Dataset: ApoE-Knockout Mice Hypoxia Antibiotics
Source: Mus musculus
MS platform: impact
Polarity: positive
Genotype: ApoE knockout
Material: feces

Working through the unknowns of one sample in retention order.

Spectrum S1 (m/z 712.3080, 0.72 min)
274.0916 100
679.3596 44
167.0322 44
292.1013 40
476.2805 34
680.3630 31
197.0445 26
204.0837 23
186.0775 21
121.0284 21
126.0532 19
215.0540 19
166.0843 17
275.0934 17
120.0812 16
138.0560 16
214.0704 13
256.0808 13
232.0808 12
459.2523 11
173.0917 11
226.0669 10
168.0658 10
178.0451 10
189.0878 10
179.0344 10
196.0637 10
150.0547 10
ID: Low-mass fragments fit 173.0917 C7H13N2O3+, 168.0658 C8H10NO3+. No confident formula. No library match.

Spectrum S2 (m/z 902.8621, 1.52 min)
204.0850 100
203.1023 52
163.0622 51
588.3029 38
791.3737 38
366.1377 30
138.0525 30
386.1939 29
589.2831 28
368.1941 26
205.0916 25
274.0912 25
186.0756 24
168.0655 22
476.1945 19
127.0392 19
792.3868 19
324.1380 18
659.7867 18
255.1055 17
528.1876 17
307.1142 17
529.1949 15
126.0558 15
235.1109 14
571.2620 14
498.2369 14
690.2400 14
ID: Low-mass fragments fit 168.0655 C8H10NO3+, 127.0392 C6H7O3+. No confident formula. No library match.

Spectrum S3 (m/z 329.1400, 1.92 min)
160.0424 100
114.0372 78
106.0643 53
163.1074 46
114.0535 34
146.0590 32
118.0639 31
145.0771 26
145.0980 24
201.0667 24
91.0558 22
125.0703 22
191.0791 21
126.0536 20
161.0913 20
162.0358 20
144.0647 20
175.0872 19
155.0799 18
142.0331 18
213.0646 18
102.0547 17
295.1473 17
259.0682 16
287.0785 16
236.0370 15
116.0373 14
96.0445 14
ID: Low-mass fragments fit 125.0703 C6H9N2O+, 102.0547 C4H8NO2+, 96.0445 C5H6NO+. No confident formula. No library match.
